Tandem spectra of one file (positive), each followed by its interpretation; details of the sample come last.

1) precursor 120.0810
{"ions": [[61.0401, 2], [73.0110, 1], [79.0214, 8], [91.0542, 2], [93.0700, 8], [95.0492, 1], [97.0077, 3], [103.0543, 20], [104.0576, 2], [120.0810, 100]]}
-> Precursor loses NH3 to 103.0543, HCN to 93.0700. Composition C8H10N+; not identified further. A better scan would help confirm this. (p = 0.97). RT 31 s.

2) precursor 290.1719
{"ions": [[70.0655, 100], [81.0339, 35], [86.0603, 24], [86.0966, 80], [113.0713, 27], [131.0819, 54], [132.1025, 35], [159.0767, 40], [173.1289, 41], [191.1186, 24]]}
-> Peaks explained: 86.0966 C5H12N+, 70.0655 C4H8N+. Tentative composition C12H24N3O5+. (p = 0.81). RT 38 s.
Chance of each structure for C12H23N3O5 [M+H]+: 0.14 Ser-Ala-Ile, CCC(C)C(NC(=O)C(C)NC(=O)C(N)CO)C(=O)O; 0.05 Ala-Ser-Ile, CCC(C)C(NC(=O)C(CO)NC(=O)C(C)N)C(=O)O; 0.05 Thr-Gly-Leu, CC(C)CC(NC(=O)CNC(=O)C(N)C(C)O)C(=O)O; 0.04 Thr-Gly-Ile, CCC(C)C(NC(=O)CNC(=O)C(N)C(C)O)C(=O)O; 0.72 something else

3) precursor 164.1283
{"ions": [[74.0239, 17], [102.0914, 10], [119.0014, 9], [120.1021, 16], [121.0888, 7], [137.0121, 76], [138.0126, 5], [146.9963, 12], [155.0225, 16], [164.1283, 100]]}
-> Tentative composition C7H18NO3+. RT 15 s.

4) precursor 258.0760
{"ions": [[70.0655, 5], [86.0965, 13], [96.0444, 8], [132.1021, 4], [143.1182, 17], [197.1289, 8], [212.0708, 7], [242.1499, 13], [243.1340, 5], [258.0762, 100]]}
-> Precursor loses CH2O2 to 212.0708. By mass alone: 132.1021 C6H14NO2+, 96.0444 C5H6NO+, 70.0655 C4H8N+. No confident formula. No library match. RT 34 s.

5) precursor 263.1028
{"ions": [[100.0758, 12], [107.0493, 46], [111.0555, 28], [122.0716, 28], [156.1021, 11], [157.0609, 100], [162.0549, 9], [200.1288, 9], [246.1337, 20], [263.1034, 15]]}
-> Assigned ions: 157.0609 C6H9N2O3+, 111.0555 C5H7N2O+, 107.0493 C7H7O+. Tentative composition C13H15N2O4+. (p = 0.64). RT 28 s.

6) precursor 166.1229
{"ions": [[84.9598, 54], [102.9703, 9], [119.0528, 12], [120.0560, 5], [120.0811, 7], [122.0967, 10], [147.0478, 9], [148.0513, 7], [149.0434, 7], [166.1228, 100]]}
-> Precursor loses C2H6O to 120.0811. Tentative composition C10H16NO+. The call may need more than this one scan. RT 26 s.

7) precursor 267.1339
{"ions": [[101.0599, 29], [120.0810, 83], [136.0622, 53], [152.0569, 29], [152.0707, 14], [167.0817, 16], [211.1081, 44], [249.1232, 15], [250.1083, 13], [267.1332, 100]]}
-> Precursor loses NH3 to 250.1083, H2O to 249.1232. Tentative composition C13H19N2O4+. (p = 0.59). RT 28 s.
Chance of each structure for C13H18N2O4 [M+H]+: 0.14 H-Thr-Phe-OH, CC(O)C(N)C(=O)NC(Cc1ccccc1)C(=O)O; 0.03 NCC(O)CC(=O)NC(Cc1ccccc1)C(=O)O (in silico); 0.83 something else

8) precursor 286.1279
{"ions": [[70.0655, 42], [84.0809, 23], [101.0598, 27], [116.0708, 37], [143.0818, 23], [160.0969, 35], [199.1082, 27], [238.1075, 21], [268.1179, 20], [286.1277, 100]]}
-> Precursor loses H2O to 268.1179. Tentative formulas, best first: C13H20NO6+ (score 0.66, explains 71%). If right, neutral C13H19NO6, [M+H]+. Under C13H20NO6+: main product ions: 160.0969 C7H14NO3+, 116.0708 C5H10NO2+, 70.0655 C4H8N+. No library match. RT 20 s.

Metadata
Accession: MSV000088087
